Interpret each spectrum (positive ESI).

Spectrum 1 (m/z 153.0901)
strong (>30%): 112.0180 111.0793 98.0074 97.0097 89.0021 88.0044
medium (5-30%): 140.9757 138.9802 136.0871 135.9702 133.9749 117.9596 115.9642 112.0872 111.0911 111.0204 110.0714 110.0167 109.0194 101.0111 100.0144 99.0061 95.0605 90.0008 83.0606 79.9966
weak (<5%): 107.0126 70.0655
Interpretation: Mass differences fit C2H2O to 111.0793. Small ions: 136.0871 C7H10N3+, 111.0911 C6H11N2+, 110.0714 C5H8N3+, 95.0605 C5H7N2+, 83.0606 C4H7N2+. No confident formula. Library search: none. RT = 6.9 min

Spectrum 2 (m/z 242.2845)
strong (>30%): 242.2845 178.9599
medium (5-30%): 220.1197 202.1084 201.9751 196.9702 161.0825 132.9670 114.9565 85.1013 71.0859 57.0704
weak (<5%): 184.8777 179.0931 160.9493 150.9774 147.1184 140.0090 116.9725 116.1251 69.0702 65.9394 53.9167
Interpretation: Ion formula C16H36N+; adduct and structure open. RT = 7.0 min

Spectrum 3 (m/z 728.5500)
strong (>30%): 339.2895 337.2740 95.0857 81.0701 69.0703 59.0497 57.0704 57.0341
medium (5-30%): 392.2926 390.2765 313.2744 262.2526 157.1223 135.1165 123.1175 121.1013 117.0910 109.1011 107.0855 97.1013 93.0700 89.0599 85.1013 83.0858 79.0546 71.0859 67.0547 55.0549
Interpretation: Small ions: 135.1165 C10H15+, 123.1175 C9H15+, 121.1013 C9H13+, 109.1011 C8H13+, 107.0855 C8H11+, 97.1013 C7H13+, 95.0857 C7H11+, 93.0700 C7H9+, 89.0599 C4H9O2+, 85.1013 C6H13+, 83.0858 C6H11+, 81.0701 C6H9+, 79.0546 C6H7+, 71.0859 C5H11+, 69.0703 C5H9+, 67.0547 C5H7+, 59.0497 C3H7O+, 57.0704 C4H9+, 57.0341 C3H5O+, 55.0549 C4H7+. No confident formula. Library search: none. RT = 7.0 min

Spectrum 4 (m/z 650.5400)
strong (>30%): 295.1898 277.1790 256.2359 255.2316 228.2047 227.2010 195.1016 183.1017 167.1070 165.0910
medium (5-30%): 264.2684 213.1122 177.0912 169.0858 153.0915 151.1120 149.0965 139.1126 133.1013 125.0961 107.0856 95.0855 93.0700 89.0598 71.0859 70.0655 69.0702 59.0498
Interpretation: Small ions: 151.1120 C10H15O+, 149.0965 C10H13O+, 139.1126 C9H15O+, 133.1013 C10H13+, 107.0856 C8H11+, 95.0855 C7H11+, 93.0700 C7H9+, 89.0598 C4H9O2+, 71.0859 C5H11+, 70.0655 C4H8N+, 69.0702 C5H9+, 59.0498 C3H7O+. No confident formula. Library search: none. RT = 7.0 min

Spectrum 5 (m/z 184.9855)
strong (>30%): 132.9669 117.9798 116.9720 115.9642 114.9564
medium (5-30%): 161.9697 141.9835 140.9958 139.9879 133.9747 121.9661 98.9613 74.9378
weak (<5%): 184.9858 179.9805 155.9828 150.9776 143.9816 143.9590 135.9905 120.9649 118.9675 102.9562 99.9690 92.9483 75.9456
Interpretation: Reads as inorganic or metal-containing ion. Estimated probability 0.80. RT = 7.0 min

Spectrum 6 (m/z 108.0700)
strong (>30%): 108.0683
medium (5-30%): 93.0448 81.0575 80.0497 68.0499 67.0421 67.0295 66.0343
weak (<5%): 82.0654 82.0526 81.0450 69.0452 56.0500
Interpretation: Small ions: 93.0448 C5H5N2+, 81.0450 C4H5N2+, 80.0497 C5H6N+, 68.0499 C4H6N+, 67.0295 C3H3N2+, 66.0343 C4H4N+. No confident formula. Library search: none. RT = 7.0 min

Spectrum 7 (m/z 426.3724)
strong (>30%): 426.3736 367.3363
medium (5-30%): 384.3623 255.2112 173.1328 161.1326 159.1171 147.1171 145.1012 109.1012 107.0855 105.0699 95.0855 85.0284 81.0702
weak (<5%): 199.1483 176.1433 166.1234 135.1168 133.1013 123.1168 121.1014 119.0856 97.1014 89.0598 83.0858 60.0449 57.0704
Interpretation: Ion formula probably C29H48NO+. Likely class: Steroids and steroid derivatives. Estimated probability 0.76. RT = 7.0 min.
Chance of each structure: 0.07 CC(=O)NC1CCC2(C)C(=CC=C3C2CCC2(C)C3CCC2C(C)CCCC(C)C)C1 as [M+H]+; 0.04 CC(=O)NC1CC2C3CCC(C(C)CCCC(C)C)C3(C)CCC2C2(C)CCC(O)CC12O as [M+H-2H2O]+; 0.89 none of these
Assigned peaks: 426.3736 C29H48NO+ (precursor); 384.3623 C27H46N+ (loss of C2H2O); 367.3363 C27H43+ (loss of C2H5NO); 255.2112 C19H27+; 199.1483 C15H19+; 176.1433 C12H18N+; 173.1328 C13H17+; 166.1234 C10H16NO+; 161.1326 C12H17+; 159.1171 C12H15+; 147.1171 C11H15+; 145.1012 C11H13+; 135.1168 C10H15+; 133.1013 C10H13+; 123.1168 C9H15+; 121.1014 C9H13+; 119.0856 C9H11+; 109.1012 C8H13+; 107.0855 C8H11+; 105.0699 C8H9+; 97.1014 C7H13+; 95.0855 C7H11+; 83.0858 C6H11+; 81.0702 C6H9+; 60.0449 C2H6NO+; 57.0704 C4H9+

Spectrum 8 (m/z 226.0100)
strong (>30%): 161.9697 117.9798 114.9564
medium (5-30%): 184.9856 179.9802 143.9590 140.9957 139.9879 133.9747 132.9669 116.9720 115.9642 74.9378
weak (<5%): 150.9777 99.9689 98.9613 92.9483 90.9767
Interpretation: Reads as inorganic or metal-containing ion. Estimated probability 0.80. RT = 7.0 min

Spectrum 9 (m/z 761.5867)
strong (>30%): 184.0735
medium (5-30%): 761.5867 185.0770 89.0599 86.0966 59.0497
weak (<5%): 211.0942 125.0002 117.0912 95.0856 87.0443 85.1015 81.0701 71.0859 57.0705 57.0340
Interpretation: Small ions: 89.0599 C4H9O2+, 86.0966 C5H12N+, 59.0497 C3H7O+. No confident formula. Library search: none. RT = 7.0 min

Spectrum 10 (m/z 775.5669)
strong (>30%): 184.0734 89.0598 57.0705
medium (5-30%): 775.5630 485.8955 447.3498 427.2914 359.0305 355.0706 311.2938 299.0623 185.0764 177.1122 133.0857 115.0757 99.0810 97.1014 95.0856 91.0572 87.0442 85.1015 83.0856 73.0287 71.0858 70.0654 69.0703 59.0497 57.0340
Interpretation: Small ions: 115.0757 C6H11O2+, 99.0810 C6H11O+, 97.1014 C7H13+, 95.0856 C7H11+, 89.0598 C4H9O2+, 87.0442 C4H7O2+, 85.1015 C6H13+, 83.0856 C6H11+, 73.0287 C3H5O2+, 71.0858 C5H11+, 70.0654 C4H8N+, 69.0703 C5H9+, 59.0497 C3H7O+, 57.0705 C4H9+, 57.0340 C3H5O+. No confident formula. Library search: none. RT = 7.0 min

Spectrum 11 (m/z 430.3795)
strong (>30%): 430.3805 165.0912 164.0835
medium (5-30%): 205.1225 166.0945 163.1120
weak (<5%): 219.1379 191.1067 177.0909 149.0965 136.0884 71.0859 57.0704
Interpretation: Small ions: 163.1120 C11H15O+. No confident formula. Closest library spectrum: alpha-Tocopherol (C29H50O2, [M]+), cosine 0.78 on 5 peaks; too weak to name it. RT = 7.1 min

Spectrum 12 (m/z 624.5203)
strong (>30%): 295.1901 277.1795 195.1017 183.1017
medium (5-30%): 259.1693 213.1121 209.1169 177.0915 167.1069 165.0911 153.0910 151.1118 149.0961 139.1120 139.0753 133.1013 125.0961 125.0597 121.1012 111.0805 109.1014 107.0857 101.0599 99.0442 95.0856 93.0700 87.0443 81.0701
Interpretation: Ion formula probably C37H70NO6+. Estimated probability 0.52. RT = 7.2 min.
Assigned peaks: 295.1901 C17H27O4+; 277.1795 C17H25O3+; 259.1693 C17H23O2+; 213.1121 C11H17O4+; 209.1169 C12H17O3+; 195.1017 C11H15O3+; 183.1017 C10H15O3+; 177.0915 C11H13O2+; 167.1069 C10H15O2+; 165.0911 C10H13O2+; 153.0910 C9H13O2+; 151.1118 C10H15O+; 149.0961 C10H13O+; 139.1120 C9H15O+; 139.0753 C8H11O2+; 133.1013 C10H13+; 125.0961 C8H13O+; 125.0597 C7H9O2+; 121.1012 C9H13+; 111.0805 C7H11O+; 109.1014 C8H13+; 107.0857 C8H11+; 101.0599 C5H9O2+; 99.0442 C5H7O2+; 95.0856 C7H11+; 93.0700 C7H9+; 87.0443 C4H7O2+; 81.0701 C6H9+

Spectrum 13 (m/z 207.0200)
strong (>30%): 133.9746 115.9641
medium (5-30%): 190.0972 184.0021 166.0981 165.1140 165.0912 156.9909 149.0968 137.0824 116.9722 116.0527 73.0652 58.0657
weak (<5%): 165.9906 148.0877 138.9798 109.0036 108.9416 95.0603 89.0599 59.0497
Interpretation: No confident formula. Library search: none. RT = 7.2 min

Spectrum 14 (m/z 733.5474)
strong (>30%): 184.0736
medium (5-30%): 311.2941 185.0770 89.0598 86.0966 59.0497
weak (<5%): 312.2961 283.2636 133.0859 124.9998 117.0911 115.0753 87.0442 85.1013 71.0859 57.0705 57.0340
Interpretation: Ion formula probably C39H78N2O8P+. RT = 7.2 min.
Assigned peaks: 311.2941 C20H39O2+; 184.0736 C5H15NO4P+; 87.0442 C4H7O2+; 86.0966 C5H12N+; 59.0497 C3H7O+

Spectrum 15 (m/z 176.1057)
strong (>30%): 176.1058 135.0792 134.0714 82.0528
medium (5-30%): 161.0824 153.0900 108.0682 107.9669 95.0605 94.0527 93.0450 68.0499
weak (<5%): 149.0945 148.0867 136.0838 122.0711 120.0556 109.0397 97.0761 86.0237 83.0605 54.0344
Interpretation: Ion formula probably C9H15NNaO+. Another ion of the same compound would help confirm this. RT = 7.2 min

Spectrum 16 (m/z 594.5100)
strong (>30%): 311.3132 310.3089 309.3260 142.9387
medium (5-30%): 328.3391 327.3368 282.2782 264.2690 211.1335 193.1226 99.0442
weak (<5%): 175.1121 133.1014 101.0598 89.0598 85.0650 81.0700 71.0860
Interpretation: Ion formula probably C36H68NO5+. A better scan would help confirm this. RT = 7.2 min

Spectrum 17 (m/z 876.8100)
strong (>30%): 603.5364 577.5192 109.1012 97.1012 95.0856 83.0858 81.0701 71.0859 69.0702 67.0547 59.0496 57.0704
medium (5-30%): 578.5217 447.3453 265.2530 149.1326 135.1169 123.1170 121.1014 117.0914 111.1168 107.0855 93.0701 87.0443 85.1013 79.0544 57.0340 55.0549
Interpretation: Small ions: 149.1326 C11H17+, 135.1169 C10H15+, 123.1170 C9H15+, 121.1014 C9H13+, 117.0914 C6H13O2+, 111.1168 C8H15+, 109.1012 C8H13+, 107.0855 C8H11+, 97.1012 C7H13+, 95.0856 C7H11+, 93.0701 C7H9+, 87.0443 C4H7O2+, 85.1013 C6H13+, 83.0858 C6H11+, 81.0701 C6H9+, 79.0544 C6H7+, 71.0859 C5H11+, 69.0702 C5H9+, 67.0547 C5H7+, 59.0496 C3H7O+, 57.0704 C4H9+, 57.0340 C3H5O+, 55.0549 C4H7+. No confident formula. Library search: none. RT = 7.2 min

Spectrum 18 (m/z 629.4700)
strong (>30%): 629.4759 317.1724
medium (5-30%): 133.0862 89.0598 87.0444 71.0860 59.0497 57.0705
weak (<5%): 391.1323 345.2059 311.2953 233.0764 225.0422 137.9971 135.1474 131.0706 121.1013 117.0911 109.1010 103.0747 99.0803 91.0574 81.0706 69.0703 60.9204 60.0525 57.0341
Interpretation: Small ions: 133.0862 C6H13O3+, 89.0598 C4H9O2+, 87.0444 C4H7O2+, 71.0860 C5H11+, 59.0497 C3H7O+, 57.0705 C4H9+. No confident formula. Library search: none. RT = 7.2 min

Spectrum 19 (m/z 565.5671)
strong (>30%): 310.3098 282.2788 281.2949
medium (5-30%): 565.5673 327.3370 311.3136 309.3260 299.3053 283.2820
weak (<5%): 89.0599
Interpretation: Likely N-[2-(hexadecanoylamino)ethyl]octadecanamide, CCCCCCCCCCCCCCCCCC(=O)NCCNC(=O)CCCCCCCCCCCCCCC or a close isomer (C36H72N2O2, [M+H]+). Estimated probability 0.73. RT = 7.2 min.
Chance of each structure for C36H72N2O2 [M+H]+: 0.73 N-[2-(hexadecanoylamino)ethyl]octadecanamide, CCCCCCCCCCCCCCCCCC(=O)NCCNC(=O)CCCCCCCCCCCCCCC; 0.27 none of these
Assigned peaks: 565.5673 C36H73N2O2+ (precursor); 327.3370 C20H43N2O+; 310.3098 C20H40NO+; 309.3260 C20H41N2+; 299.3053 C18H39N2O+; 282.2788 C18H36NO+; 281.2949 C18H37N2+

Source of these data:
Sample origin: Homo sapiens
Acquired on: Q Exactive
Sample: method: C18 positive ESI, Q Exactive; material: vagina; clinical group: healthy; extract: ethanol-water (9:1)
Data set: Amerindians UrbanizationGradient
